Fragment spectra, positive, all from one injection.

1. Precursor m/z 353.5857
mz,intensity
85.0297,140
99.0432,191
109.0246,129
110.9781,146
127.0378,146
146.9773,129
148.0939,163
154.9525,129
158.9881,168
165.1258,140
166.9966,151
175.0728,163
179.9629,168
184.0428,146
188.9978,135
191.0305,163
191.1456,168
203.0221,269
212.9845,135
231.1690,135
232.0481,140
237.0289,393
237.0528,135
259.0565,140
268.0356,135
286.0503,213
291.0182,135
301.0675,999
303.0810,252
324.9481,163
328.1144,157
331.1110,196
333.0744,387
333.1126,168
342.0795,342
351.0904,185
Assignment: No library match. No formula scored well. Fragments with one fitting formula: 148.0939 C6H14NO3+, 85.0297 C4H5O2+. Retention 171 s.

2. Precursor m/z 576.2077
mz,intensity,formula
85.0265,190,C4H5O2+
119.0484,147,C8H7O+
121.0626,220,C8H9O+
127.0374,274,C6H7O3+
132.0536,98,
133.1020,206,C10H13+
145.0393,182,
151.0786,111,
171.0739,147,
177.0539,953,C10H9O3+
178.0528,133,
182.0531,109,
187.0773,125,
189.0390,149,C7H9O6+
206.8288,92,
207.0665,372,
207.1335,136,
217.0880,128,
219.1156,90,C17H15+
234.0832,149,
252.1168,92,
265.0389,98,C5H13O12+
271.0602,242,C15H11O5+
283.0620,128,C9H15O10+
322.0948,138,C8H20NO12+
328.1510,758,C19H22NO4+
329.1597,242,
331.1613,100,
400.1623,277,
415.1120,114,C25H19O6+ (loss of C3H15NO6)
490.2085,130,C25H32NO9+ (loss of C3H2O3)
493.1366,100,
573.2183,138,
573.2672,166,
573.3069,111,
576.2067,999,precursor
Assignment: C28H34NO12+; most likely C28H33NO12 as [M+H]+. No structure assigned. This scan alone may not settle the call. Confidence 0.78. Retention 184 s.

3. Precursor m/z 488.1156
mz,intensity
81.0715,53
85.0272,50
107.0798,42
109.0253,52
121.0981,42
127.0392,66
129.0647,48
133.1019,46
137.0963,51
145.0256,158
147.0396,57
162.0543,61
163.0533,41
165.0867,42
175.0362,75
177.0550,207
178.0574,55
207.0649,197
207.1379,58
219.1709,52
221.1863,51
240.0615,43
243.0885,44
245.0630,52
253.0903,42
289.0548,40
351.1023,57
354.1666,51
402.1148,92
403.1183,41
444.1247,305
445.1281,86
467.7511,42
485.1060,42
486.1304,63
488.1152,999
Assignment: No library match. Tentative formulas, best first: C21H23NNaO11+, score 0.16. Precursor loses CO2 to 444.1247, C3H2O3 to 402.1148. Retention 185 s.

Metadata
Sample origin: Citrus sinensis
Mass spectrometer: maXis 4G
Study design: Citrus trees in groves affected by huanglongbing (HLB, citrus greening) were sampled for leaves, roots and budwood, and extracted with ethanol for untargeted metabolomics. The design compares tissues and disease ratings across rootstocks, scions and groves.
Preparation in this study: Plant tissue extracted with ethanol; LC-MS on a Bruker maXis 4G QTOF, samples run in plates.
Sample metadata: hlb disease rating: 5; genotype: rootstock: Swingle; strain: Valencia; material: Budwood
Dataset: UCR citrus Valencia Citron 2D leaf mapping
